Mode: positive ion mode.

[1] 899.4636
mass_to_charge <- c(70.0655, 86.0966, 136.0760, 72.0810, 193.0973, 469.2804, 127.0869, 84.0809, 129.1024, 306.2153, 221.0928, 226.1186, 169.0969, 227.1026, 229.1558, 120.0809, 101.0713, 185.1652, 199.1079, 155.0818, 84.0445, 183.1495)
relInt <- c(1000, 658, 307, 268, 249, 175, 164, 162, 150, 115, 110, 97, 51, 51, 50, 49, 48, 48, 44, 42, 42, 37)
[M+Na]+ of C45H64N8O10; a weak lead is Spinorphin, CC(C)CC(N)C(=O)NC(C(=O)NC(C(=O)NC(Cc1ccc(O)cc1)C(=O)N1CCCC1C(=O)NC(Cc1c[nH]c2ccccc12)C(=O)NC(C(=O)O)C(C)O)C(C)C)C(C)C or something close to it. Another ion of the same compound would help confirm this. Observed at 3.6 min.
Peaks:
  m/z 306.2153 C15H29N3NaO2+
  m/z 226.1186 C10H16N3O3+
  m/z 221.0928 C11H13N2O3+
  m/z 199.1079 C9H15N2O3+
  m/z 193.0973 C10H13N2O2+
  m/z 185.1652 C10H21N2O+
  m/z 169.0969 C8H13N2O2+
  m/z 155.0818 C7H11N2O2+
  m/z 136.0760 C8H10NO+
  m/z 127.0869 C6H11N2O+
  m/z 120.0809 C8H10N+
  m/z 101.0713 C4H9N2O+
  m/z 86.0966 C5H12N+
  m/z 84.0809 C5H10N+
  m/z 84.0445 C4H6NO+
  m/z 72.0810 C4H10N+
  m/z 70.0655 C4H8N+

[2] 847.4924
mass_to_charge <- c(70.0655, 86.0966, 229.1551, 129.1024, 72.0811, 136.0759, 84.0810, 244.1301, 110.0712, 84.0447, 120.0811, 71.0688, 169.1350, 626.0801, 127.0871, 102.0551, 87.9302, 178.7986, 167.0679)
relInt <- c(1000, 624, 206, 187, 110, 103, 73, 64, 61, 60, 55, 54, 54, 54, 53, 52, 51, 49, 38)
Tentative composition C39H68N8NaO11+. Another ion of the same compound would help confirm this. Observed at 3.6 min.
Peaks:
  m/z 229.1551 C11H21N2O3+
  m/z 136.0759 C8H10NO+
  m/z 127.0871 C6H11N2O+
  m/z 120.0811 C8H10N+
  m/z 110.0712 C5H8N3+
  m/z 102.0551 C4H8NO2+
  m/z 86.0966 C5H12N+
  m/z 84.0810 C5H10N+
  m/z 84.0447 C4H6NO+
  m/z 72.0811 C4H10N+
  m/z 70.0655 C4H8N+

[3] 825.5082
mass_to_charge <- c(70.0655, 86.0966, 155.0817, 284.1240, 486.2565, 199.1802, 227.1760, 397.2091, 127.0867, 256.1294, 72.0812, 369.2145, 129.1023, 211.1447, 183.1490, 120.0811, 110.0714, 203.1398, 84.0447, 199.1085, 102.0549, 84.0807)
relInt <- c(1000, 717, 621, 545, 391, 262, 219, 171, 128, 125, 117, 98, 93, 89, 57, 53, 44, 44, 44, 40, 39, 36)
Tentative composition C39H69N8O11+. Observed at 3.6 min.
Peaks:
  m/z 486.2565 C21H36N5O8+
  m/z 284.1240 C12H18N3O5+
  m/z 256.1294 C11H18N3O4+
  m/z 227.1760 C12H23N2O2+
  m/z 211.1447 C11H19N2O2+
  m/z 203.1398 C9H19N2O3+
  m/z 199.1802 C11H23N2O+
  m/z 199.1085 C9H15N2O3+
  m/z 183.1490 C10H19N2O+
  m/z 155.0817 C7H11N2O2+
  m/z 127.0867 C6H11N2O+
  m/z 120.0811 C8H10N+
  m/z 110.0714 C5H8N3+
  m/z 86.0966 C5H12N+
  m/z 84.0447 C4H6NO+
  m/z 72.0812 C4H10N+
  m/z 70.0655 C4H8N+

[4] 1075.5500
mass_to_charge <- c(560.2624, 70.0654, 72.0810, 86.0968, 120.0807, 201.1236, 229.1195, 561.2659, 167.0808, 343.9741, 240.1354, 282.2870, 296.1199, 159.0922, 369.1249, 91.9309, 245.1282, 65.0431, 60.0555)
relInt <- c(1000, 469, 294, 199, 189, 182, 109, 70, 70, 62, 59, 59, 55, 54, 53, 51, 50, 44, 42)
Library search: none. No formula scored well. By mass alone: 159.0922 C10H11N2+, 120.0807 C8H10N+, 86.0968 C5H12N+, 72.0810 C4H10N+, 70.0654 C4H8N+. Observed at 3.7 min.

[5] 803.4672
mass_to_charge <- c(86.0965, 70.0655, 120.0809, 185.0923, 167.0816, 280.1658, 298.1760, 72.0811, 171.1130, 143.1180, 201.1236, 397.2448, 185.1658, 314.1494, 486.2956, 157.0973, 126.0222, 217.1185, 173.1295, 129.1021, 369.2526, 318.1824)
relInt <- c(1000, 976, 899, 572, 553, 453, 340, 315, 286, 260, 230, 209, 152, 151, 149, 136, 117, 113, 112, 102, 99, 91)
Tentative composition C39H63N8O10+. Observed at 3.7 min.
Peaks:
  m/z 486.2956 C27H40N3O5+
  m/z 318.1824 C17H24N3O3+
  m/z 314.1494 C17H20N3O3+
  m/z 298.1760 C14H24N3O4+
  m/z 280.1658 C14H22N3O3+
  m/z 217.1185 C9H17N2O4+
  m/z 201.1236 C9H17N2O3+
  m/z 185.1658 C10H21N2O+
  m/z 185.0923 C8H13N2O3+
  m/z 173.1295 C8H17N2O2+
  m/z 171.1130 C8H15N2O2+
  m/z 167.0816 C8H11N2O2+
  m/z 157.0973 C7H13N2O2+
  m/z 143.1180 C7H15N2O+
  m/z 120.0809 C8H10N+
  m/z 86.0965 C5H12N+
  m/z 72.0811 C4H10N+
  m/z 70.0655 C4H8N+

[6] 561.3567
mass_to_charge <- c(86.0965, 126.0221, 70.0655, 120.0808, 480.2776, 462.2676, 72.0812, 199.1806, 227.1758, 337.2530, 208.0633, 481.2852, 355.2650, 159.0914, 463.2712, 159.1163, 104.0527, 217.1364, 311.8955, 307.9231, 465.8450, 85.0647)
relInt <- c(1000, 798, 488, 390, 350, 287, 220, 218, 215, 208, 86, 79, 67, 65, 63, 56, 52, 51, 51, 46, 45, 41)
Tentative composition C28H53N2O7S+. Observed at 3.7 min.
Chance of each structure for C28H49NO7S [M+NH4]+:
  CCC1C(O)C2C3CCC(C(C)CCC(=O)NCCS(=O)(=O)O)C3(C)CC(O)C2C2(C)CCC(O)CC12, p=10%
  COC1(OC)CCC2(C)C(CC(O)C3C2CCC2(C)C(C(C)CCC(=O)NCCS(=O)(=O)O)CCC32)C1 (in silico), p=6%
  other, p=84%
Peaks:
  m/z 480.2776 C26H42NO5S+
  m/z 462.2676 C26H40NO4S+
  m/z 337.2530 C16H37N2O3S+
  m/z 227.1758 C12H23N2O2+
  m/z 217.1364 C10H21N2OS+
  m/z 199.1806 C11H23N2O+
  m/z 159.1163 C12H15+
  m/z 159.0914 C10H11N2+
  m/z 126.0221 C2H8NO3S+
  m/z 120.0808 C8H10N+
  m/z 104.0527 C4H10NS+
  m/z 86.0965 C5H12N+
  m/z 85.0647 C5H9O+
  m/z 72.0812 C4H10N+
  m/z 70.0655 C4H8N+

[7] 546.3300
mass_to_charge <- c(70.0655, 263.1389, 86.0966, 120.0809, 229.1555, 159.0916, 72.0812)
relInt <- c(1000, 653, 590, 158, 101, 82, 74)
Tentative composition C28H44N5O6+. Class: Polypeptides. Observed at 3.6 min.
Peaks:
  m/z 263.1389 C14H19N2O3+
  m/z 229.1555 C11H21N2O3+
  m/z 159.0916 C10H11N2+
  m/z 120.0809 C8H10N+
  m/z 86.0966 C5H12N+
  m/z 72.0812 C4H10N+
  m/z 70.0655 C4H8N+

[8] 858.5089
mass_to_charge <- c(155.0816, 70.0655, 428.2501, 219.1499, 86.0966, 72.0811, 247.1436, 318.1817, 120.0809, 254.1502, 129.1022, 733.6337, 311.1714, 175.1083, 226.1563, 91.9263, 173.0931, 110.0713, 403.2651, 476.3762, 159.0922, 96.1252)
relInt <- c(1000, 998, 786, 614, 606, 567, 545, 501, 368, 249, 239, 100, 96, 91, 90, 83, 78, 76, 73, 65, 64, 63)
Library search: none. No formula scored well. By mass alone: 159.0922 C10H11N2+, 155.0816 C7H11N2O2+, 120.0809 C8H10N+, 110.0713 C5H8N3+, 86.0966 C5H12N+, 72.0811 C4H10N+, 70.0655 C4H8N+. Observed at 3.6 min.

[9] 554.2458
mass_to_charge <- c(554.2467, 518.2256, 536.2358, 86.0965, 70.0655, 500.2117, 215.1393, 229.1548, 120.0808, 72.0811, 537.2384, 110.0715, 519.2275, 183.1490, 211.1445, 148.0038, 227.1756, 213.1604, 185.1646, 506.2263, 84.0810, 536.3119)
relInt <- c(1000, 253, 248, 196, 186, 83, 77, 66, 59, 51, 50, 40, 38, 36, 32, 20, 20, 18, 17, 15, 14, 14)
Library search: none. No formula scored well. Mass differences fit H2O to 536.2358, 2 H2O to 518.2256. By mass alone: 120.0808 C8H10N+, 110.0715 C5H8N3+, 86.0965 C5H12N+, 84.0810 C5H10N+, 72.0811 C4H10N+, 70.0655 C4H8N+. Observed at 3.6 min.

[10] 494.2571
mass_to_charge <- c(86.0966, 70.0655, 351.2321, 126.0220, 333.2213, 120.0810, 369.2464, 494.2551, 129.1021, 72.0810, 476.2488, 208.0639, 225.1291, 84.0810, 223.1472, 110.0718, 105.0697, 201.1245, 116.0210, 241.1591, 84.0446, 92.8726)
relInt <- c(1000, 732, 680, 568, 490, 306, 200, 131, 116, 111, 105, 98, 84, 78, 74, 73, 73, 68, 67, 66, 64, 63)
Tentative composition C26H40NO6S+. Observed at 3.6 min.
Peaks:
  m/z 494.2551 C26H40NO6S+ precursor
  m/z 476.2488 C26H38NO5S+
  m/z 369.2464 C21H37O3S+
  m/z 351.2321 C24H31O2+
  m/z 333.2213 C24H29O+
  m/z 241.1591 C17H21O+
  m/z 208.0639 C7H14NO4S+
  m/z 126.0220 C2H8NO3S+
  m/z 120.0810 C8H10N+
  m/z 105.0697 C8H9+
  m/z 86.0966 C5H12N+
  m/z 84.0810 C5H10N+
  m/z 84.0446 C4H6NO+
  m/z 72.0810 C4H10N+
  m/z 70.0655 C4H8N+

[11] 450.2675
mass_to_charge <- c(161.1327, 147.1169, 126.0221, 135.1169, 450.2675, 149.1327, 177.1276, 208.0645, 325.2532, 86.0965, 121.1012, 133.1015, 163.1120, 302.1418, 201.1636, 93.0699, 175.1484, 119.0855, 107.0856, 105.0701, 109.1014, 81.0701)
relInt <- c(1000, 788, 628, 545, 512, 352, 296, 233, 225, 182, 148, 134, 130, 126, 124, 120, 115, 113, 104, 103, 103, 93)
[M+H-2H2O]+ of C25H43NO6S; a weak lead is CC(CC(=O)NCCS(=O)(=O)O)C1CCC2C3C(O)CC4CC(O)CCC4(C)C3CCC12C or something close to it. Observed at 3.6 min.
Peaks:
  m/z 450.2675 C25H40NO4S+ precursor
  m/z 325.2532 C23H33O+
  m/z 302.1418 C14H24NO4S+
  m/z 208.0645 C7H14NO4S+
  m/z 201.1636 C15H21+
  m/z 177.1276 C12H17O+
  m/z 175.1484 C13H19+
  m/z 163.1120 C11H15O+
  m/z 161.1327 C12H17+
  m/z 149.1327 C11H17+
  m/z 147.1169 C11H15+
  m/z 135.1169 C10H15+
  m/z 133.1015 C10H13+
  m/z 126.0221 C2H8NO3S+
  m/z 121.1012 C9H13+
  m/z 119.0855 C9H11+
  m/z 109.1014 C8H13+
  m/z 107.0856 C8H11+
  m/z 105.0701 C8H9+
  m/z 93.0699 C7H9+
  m/z 86.0965 C5H12N+
  m/z 81.0701 C6H9+

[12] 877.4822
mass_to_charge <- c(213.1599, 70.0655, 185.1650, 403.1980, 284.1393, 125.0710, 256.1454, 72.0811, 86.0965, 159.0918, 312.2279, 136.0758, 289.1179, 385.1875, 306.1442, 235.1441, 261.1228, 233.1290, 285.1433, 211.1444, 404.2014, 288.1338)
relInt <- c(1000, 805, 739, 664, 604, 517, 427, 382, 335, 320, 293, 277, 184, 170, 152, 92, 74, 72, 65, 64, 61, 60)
[M+H]+ of C45H64N8O10; probably Spinorphin, CC(C)CC(N)C(=O)NC(C(=O)NC(C(=O)NC(Cc1ccc(O)cc1)C(=O)N1CCCC1C(=O)NC(Cc1c[nH]c2ccccc12)C(=O)NC(C(=O)O)C(C)O)C(C)C)C(C)C or a near isomer. Observed at 3.6 min.
Chance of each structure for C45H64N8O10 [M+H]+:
  Spinorphin, CC(C)CC(N)C(=O)NC(C(=O)NC(C(=O)NC(Cc1ccc(O)cc1)C(=O)N1CCCC1C(=O)NC(Cc1c[nH]c2ccccc12)C(=O)NC(C(=O)O)C(C)O)C(C)C)C(C)C, p=72%
  other, p=28%
Peaks:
  m/z 312.2279 C16H30N3O3+
  m/z 306.1442 C15H20N3O4+
  m/z 289.1179 C15H17N2O4+
  m/z 288.1338 C15H18N3O3+
  m/z 284.1393 C16H18N3O2+
  m/z 261.1228 C14H17N2O3+
  m/z 256.1454 C15H18N3O+
  m/z 235.1441 C13H19N2O2+
  m/z 233.1290 C13H17N2O2+
  m/z 213.1599 C11H21N2O2+
  m/z 211.1444 C11H19N2O2+
  m/z 185.1650 C10H21N2O+
  m/z 159.0918 C10H11N2+
  m/z 136.0758 C8H10NO+
  m/z 125.0710 C6H9N2O+
  m/z 86.0965 C5H12N+
  m/z 72.0811 C4H10N+
  m/z 70.0655 C4H8N+

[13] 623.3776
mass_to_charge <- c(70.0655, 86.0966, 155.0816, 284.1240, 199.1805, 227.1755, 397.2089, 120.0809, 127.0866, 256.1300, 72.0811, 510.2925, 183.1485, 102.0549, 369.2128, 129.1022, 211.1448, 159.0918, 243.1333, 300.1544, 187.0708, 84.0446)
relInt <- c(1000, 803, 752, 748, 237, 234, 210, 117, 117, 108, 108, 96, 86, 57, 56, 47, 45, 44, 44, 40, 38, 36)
Tentative composition C30H51N6O8+. Another ion of the same compound would help confirm this. Observed at 3.7 min.
Peaks:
  m/z 510.2925 C24H40N5O7+
  m/z 397.2089 C18H29N4O6+
  m/z 369.2128 C17H29N4O5+
  m/z 284.1240 C12H18N3O5+
  m/z 256.1300 C11H18N3O4+
  m/z 243.1333 C11H19N2O4+
  m/z 227.1755 C12H23N2O2+
  m/z 211.1448 C11H19N2O2+
  m/z 199.1805 C11H23N2O+
  m/z 183.1485 C10H19N2O+
  m/z 159.0918 C10H11N2+
  m/z 155.0816 C7H11N2O2+
  m/z 127.0866 C6H11N2O+
  m/z 120.0809 C8H10N+
  m/z 102.0549 C4H8NO2+
  m/z 86.0966 C5H12N+
  m/z 72.0811 C4H10N+
  m/z 70.0655 C4H8N+

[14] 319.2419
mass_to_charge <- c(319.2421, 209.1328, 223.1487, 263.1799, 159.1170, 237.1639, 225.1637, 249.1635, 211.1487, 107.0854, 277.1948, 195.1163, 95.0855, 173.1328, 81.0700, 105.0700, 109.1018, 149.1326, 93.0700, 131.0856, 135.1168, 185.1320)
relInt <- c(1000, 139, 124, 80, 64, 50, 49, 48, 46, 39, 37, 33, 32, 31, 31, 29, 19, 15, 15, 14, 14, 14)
Tentative composition C24H31+. This spectrum alone may not be enough to confirm it. Observed at 3.7 min.
Peaks:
  m/z 319.2421 C24H31+ precursor
  m/z 277.1948 C21H25+
  m/z 263.1799 C20H23+
  m/z 249.1635 C19H21+
  m/z 237.1639 C18H21+
  m/z 225.1637 C17H21+
  m/z 223.1487 C17H19+
  m/z 211.1487 C16H19+
  m/z 209.1328 C16H17+
  m/z 195.1163 C15H15+
  m/z 185.1320 C14H17+
  m/z 173.1328 C13H17+
  m/z 159.1170 C12H15+
  m/z 149.1326 C11H17+
  m/z 135.1168 C10H15+
  m/z 131.0856 C10H11+
  m/z 109.1018 C8H13+
  m/z 107.0854 C8H11+
  m/z 105.0700 C8H9+
  m/z 95.0855 C7H11+
  m/z 93.0700 C7H9+
  m/z 81.0700 C6H9+

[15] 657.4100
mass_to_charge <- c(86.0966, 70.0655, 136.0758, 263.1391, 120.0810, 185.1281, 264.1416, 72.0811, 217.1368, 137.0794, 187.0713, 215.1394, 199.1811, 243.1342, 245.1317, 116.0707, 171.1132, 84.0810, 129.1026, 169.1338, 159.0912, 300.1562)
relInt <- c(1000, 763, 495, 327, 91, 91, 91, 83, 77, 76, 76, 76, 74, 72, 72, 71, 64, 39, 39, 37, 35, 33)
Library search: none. No formula scored well. By mass alone: 171.1132 C8H15N2O2+, 136.0758 C8H10NO+, 120.0810 C8H10N+, 116.0707 C5H10NO2+, 86.0966 C5H12N+, 72.0811 C4H10N+, 70.0655 C4H8N+. Observed at 3.7 min.

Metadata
Organism: Mus musculus
Instrument: Q Exactive
Preparation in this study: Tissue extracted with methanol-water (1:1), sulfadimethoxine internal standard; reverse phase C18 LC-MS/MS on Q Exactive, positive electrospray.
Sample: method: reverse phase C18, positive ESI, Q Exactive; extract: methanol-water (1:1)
Study: ABX 3D Mouse Plates 1-16
Repository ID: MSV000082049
